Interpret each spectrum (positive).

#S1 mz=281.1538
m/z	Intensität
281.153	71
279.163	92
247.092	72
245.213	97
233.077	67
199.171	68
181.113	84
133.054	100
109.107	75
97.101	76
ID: Ion formula C19H21O2+; adduct and structure open. This scan alone may not settle the call. Much of the strong signal is not assigned to this ion. Retention 3.2 min.

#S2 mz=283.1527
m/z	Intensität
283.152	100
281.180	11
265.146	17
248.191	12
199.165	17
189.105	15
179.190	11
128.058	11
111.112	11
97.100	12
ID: Tentative composition C15H23O5+. This scan alone may not settle the call. Retention 3.2 min.

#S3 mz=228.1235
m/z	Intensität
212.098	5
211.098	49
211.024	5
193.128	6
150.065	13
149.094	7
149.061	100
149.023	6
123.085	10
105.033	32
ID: Likely 2-(2-Hydroxyethoxy)ethyl benzoate, O=C(OCCOCCO)c1ccccc1 (C11H14O4, [M+NH4]+). Likely class: Benzene and substituted derivatives. This scan alone may not settle the call. Confidence 0.71. Retention 3.3 min.
Assigned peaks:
- m/z 211.098 C11H15O4+ (loss of NH3)
- m/z 149.094 C10H13O+ (loss of CH5NO3)
- m/z 149.061 C9H9O2+ (*CCOC(=O)c1ccccc1)
- m/z 105.033 C7H5O+ benzoyl
Ranked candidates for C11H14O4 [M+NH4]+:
- 2-(2-Hydroxyethoxy)ethyl benzoate, O=C(OCCOCCO)c1ccccc1, p=0.71
- not listed, p=0.29

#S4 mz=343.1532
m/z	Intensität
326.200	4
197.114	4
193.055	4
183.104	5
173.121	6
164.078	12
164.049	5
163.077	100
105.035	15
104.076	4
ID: Ion formula C20H23O5+; adduct and structure open. This scan alone may not settle the call. Much of the strong signal is not assigned to this ion. Retention 3.3 min.

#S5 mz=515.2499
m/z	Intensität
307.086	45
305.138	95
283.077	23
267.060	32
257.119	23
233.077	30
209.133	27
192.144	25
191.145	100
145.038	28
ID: Likely formula C25H38O11 ([M+H]+, ion C25H39O11+). This scan alone may not settle the call. Confidence 0.75. Retention 3.3 min.
Assigned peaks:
- m/z 305.138 C17H21O5+
- m/z 283.077 C20H11O2+
- m/z 257.119 C16H17O3+
- m/z 209.133 C16H17+
- m/z 191.145 C13H19O+

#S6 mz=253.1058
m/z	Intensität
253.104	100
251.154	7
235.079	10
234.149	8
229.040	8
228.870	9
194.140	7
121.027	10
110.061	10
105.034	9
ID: Tentative composition C11H18NaO5+. Another ion of the same compound would help confirm this. Retention 3.3 min.

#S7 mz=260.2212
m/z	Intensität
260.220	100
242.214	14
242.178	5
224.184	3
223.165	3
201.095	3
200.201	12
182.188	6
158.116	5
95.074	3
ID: Ion formula C14H30NO3+; adduct and structure open. This scan alone may not settle the call. Retention 3.4 min.

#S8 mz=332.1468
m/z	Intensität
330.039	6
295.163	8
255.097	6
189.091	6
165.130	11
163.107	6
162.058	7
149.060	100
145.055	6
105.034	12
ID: Tentative composition C18H22NO5+. This scan alone may not settle the call. Confidence 0.87. Retention 3.4 min.
Assigned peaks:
- m/z 189.091 C12H13O2+
- m/z 149.060 C9H9O2+
- m/z 105.034 C7H5O+

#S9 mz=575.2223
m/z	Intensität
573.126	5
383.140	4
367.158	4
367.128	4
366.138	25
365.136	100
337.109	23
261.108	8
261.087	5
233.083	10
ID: Likely formula C31H36O9 ([M+Na]+, ion C31H36NaO9+). This scan alone may not settle the call. Confidence 0.73. Retention 3.4 min.
Assigned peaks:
- m/z 367.158 C22H23O5+
- m/z 367.128 C23H20NaO3+
- m/z 337.109 C20H17O5+
- m/z 261.108 C13H18NaO4+
- m/z 261.087 C16H14NaO2+
- m/z 233.083 C13H13O4+

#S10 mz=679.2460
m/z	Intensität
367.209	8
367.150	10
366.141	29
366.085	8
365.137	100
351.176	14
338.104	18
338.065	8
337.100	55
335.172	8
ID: Tentative composition C35H35N8O5S+. This scan alone may not settle the call. Confidence 0.61. Retention 3.4 min.
Ranked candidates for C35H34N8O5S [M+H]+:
- [C-]#[N+]C(=Cc1cc2c(s1)-c1ccc(N(C)CCOC(=O)NCc3ccc(COc4nc(N)nc5nc[nH]c45)cc3)cc1C2(C)C)C(=O)OC, p=0.16
- COC(=O)C(C#N)=Cc1cc2c(s1)-c1ccc(N(C)CCOC(=O)NCc3ccc(COc4nc(N)nc5nc[nH]c45)cc3)cc1C2(C)C, p=0.09
- not listed, p=0.75

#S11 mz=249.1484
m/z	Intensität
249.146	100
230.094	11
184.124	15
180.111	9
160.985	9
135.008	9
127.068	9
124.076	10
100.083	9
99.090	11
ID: Tentative composition C15H21O3+. This scan alone may not settle the call. Retention 3.4 min.

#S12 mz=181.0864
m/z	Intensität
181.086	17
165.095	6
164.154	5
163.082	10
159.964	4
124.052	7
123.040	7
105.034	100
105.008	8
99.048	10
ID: Likely formula C10H12O3 ([M+H]+, ion C10H13O3+). This scan alone may not settle the call. Confidence 0.90. Retention 3.4 min.
Assigned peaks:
- m/z 181.086 precursor
- m/z 105.034 C7H5O+ (loss of C3H8O2)
Ranked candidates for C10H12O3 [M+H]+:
- 3-hydroxypropyl benzoate, O=C(OCCCO)c1ccccc1, p=0.24
- 2-hydroxypropyl benzoate, CC(O)COC(=O)c1ccccc1, p=0.08
- not listed, p=0.68

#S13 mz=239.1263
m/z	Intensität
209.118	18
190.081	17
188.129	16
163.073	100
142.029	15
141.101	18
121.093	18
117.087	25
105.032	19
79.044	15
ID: Ion formula C13H19O4+; adduct and structure open. This scan alone may not settle the call. Much of the strong signal is not assigned to this ion. Retention 3.5 min.

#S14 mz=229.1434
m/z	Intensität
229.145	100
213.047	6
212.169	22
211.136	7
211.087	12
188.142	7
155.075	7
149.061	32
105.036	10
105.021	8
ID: Tentative composition C12H21O4+. Another ion of the same compound would help confirm this. Retention 3.5 min.

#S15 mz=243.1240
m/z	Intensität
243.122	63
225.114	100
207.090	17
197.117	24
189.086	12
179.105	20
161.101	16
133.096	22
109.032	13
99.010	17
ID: Tentative composition C12H19O5+. This scan alone may not settle the call. Retention 3.5 min.

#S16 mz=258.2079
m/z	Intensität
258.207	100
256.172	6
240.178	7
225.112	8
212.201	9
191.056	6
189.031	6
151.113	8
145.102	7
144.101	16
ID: Ion formula C14H28NO3+; adduct and structure open. This scan alone may not settle the call. Retention 3.5 min.

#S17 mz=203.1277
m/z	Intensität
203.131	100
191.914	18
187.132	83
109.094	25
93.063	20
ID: Ion formula C10H19O4+; adduct and structure open. This scan alone may not settle the call. Retention 3.5 min.

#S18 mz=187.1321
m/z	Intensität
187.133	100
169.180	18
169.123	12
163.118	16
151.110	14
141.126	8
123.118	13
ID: Likely formula C10H18O3 ([M+H]+, ion C10H19O3+). Confidence 0.86. Retention 3.6 min.
Assigned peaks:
- m/z 187.133 precursor
- m/z 169.123 C10H17O2+ (loss of H2O)
- m/z 151.110 C10H15O+ (loss of 2 H2O)
- m/z 141.126 C9H17O+ (loss of CH2O2)
- m/z 123.118 C9H15+ (loss of CH2O2 + H2O)
Ranked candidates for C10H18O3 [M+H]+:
- 5-[(1R)-1-hydroxy-3-methylbutyl]-3-methyloxolan-2-one, CC(C)CC(O)C1CC(C)C(=O)O1, p=0.11
- 9-oxo capric acid, CC(=O)CCCCCCCC(=O)O, p=0.06
- 2,2,3,6-tetramethyloxane-4-carboxylic acid, CC1CC(C(=O)O)C(C)C(C)(C)O1, p=0.06
- 3-butyl-4-[(2R)-2-hydroxypropyl]oxetan-2-one, CCCCC1C(=O)OC1CC(C)O, p=0.03
- not listed, p=0.74

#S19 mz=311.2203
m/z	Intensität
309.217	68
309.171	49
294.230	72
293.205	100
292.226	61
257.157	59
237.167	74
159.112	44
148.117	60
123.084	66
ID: Tentative composition C18H31O4+. This scan alone may not settle the call. Much of the strong signal is not assigned to this ion. Retention 3.6 min.

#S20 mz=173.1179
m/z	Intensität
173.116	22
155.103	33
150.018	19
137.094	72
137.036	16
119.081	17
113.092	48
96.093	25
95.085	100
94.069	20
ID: Ion formula C9H17O3+; adduct and structure open. This scan alone may not settle the call. Retention 3.6 min.

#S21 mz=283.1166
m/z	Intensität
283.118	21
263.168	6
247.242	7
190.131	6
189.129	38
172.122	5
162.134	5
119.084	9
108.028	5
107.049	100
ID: Tentative composition C12H20NaO6+. Another ion of the same compound would help confirm this. Confidence 0.72. Retention 3.6 min.

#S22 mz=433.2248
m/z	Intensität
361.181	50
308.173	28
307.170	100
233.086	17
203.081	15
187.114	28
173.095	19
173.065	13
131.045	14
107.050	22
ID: Likely formula C24H32O7 ([M+H]+, ion C24H33O7+). This scan alone may not settle the call. Confidence 0.87. Retention 3.6 min.
Assigned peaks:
- m/z 361.181 C24H25O3+ (loss of H8O4)
- m/z 307.170 C21H23O2+
- m/z 187.114 C13H15O+
- m/z 173.095 C12H13O+
- m/z 107.050 C7H7O+

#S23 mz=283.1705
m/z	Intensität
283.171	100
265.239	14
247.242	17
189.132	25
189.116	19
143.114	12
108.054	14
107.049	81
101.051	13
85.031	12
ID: Tentative composition C19H23O2+. This scan alone may not settle the call. Retention 3.6 min.

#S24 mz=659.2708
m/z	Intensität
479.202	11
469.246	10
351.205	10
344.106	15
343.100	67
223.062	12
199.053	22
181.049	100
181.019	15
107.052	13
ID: Likely formula C34H42O13 ([M+H]+, ion C34H43O13+). This scan alone may not settle the call. Confidence 0.84. Retention 3.6 min.
Assigned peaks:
- m/z 479.202 C28H31O7+
- m/z 469.246 C24H37O9+
- m/z 351.205 C16H31O8+
- m/z 223.062 C11H11O5+
- m/z 181.049 C9H9O4+
Ranked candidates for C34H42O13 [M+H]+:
- COc1cc(C(=O)OCC2OC(OC(CCc3ccc(O)cc3)CC(O)CCc3ccc(O)cc3)C(O)C(O)C2O)cc(OC)c1O (in silico), p=0.14
- not listed, p=0.86

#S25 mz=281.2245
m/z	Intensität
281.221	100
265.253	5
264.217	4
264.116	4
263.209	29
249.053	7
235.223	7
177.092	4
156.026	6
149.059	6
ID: Tentative composition C16H29N2O2+. This scan alone may not settle the call. Retention 3.6 min.

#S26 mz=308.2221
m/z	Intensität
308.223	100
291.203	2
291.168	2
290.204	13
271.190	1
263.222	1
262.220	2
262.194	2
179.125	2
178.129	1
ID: Tentative composition C18H30NO3+. This scan alone may not settle the call. Retention 3.7 min.

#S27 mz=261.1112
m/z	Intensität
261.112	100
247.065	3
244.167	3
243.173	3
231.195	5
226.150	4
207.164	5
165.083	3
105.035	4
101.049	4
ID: Ion formula C13H18NaO4+; adduct and structure open. Another ion of the same compound would help confirm this. Retention 3.7 min.

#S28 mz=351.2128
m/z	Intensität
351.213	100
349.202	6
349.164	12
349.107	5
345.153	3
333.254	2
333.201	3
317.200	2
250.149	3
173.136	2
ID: Tentative composition C18H32NaO5+. This scan alone may not settle the call. Retention 3.8 min.

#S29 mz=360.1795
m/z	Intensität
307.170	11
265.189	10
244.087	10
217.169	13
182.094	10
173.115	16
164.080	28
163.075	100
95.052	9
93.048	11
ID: [M+NH4]+ of C20H22O5; a weak lead is Di(propylene glycol) dibenzoate, CC(COCC(C)OC(=O)c1ccccc1)OC(=O)c1ccccc1 or something close to it. This scan alone may not settle the call. Confidence 0.60. Retention 3.8 min.
Assigned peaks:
- m/z 163.075 C10H11O2+
Ranked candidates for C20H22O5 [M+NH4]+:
- Di(propylene glycol) dibenzoate, CC(COCC(C)OC(=O)c1ccccc1)OC(=O)c1ccccc1, p=0.26
- 2-(2-benzoyloxypropoxy)propyl benzoate, CC(COC(=O)c1ccccc1)OCC(C)OC(=O)c1ccccc1, p=0.09
- 2-(1-benzoyloxypropan-2-yloxy)propyl benzoate, CC(COC(=O)c1ccccc1)OC(C)COC(=O)c1ccccc1, p=0.08
- 3-(3-benzoyloxypropoxy)propyl benzoate, O=C(OCCCOCCCOC(=O)c1ccccc1)c1ccccc1, p=0.06
- not listed, p=0.51

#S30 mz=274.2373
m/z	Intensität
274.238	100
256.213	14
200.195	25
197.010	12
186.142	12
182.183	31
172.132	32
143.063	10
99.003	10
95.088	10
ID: Tentative composition C15H32NO3+. Retention 3.8 min.

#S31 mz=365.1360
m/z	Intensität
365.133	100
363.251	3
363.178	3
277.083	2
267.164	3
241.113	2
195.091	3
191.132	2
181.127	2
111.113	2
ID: Tentative composition C20H22NaO5+. Another ion of the same compound would help confirm this. Retention 3.8 min.

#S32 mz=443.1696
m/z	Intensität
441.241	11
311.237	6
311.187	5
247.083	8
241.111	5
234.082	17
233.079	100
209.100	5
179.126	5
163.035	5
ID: Ion formula C22H28NaO8+; adduct and structure open. This scan alone may not settle the call. Confidence 0.91. Retention 3.8 min.
Assigned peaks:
- m/z 247.083 C10H15O7+
- m/z 209.100 C8H17O6+
- m/z 163.035 C7H8NaO3+

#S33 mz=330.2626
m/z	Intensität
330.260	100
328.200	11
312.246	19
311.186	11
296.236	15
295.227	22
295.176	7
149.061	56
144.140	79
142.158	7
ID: Ion formula C18H36NO4+; adduct and structure open. This scan alone may not settle the call. Confidence 0.95. Retention 3.9 min.
Assigned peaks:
- m/z 330.260 precursor
- m/z 295.227 C18H31O3+ (loss of H2O + NH3)
- m/z 149.061 C9H9O2+
- m/z 144.140 C8H18NO+
- m/z 142.158 C9H20N+

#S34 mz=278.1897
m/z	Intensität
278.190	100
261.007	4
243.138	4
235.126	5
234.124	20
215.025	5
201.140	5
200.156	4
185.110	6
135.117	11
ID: Tentative composition C20H24N+. This scan alone may not settle the call. Retention 3.9 min.

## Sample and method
Organism or sample type: Homo sapiens
Acquired on: maXis
Material: skin swab
Treatment: decomposition of donor body outdoors
Clinical group: deceased
Method: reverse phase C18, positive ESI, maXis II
Extract: 80% methanol
Study: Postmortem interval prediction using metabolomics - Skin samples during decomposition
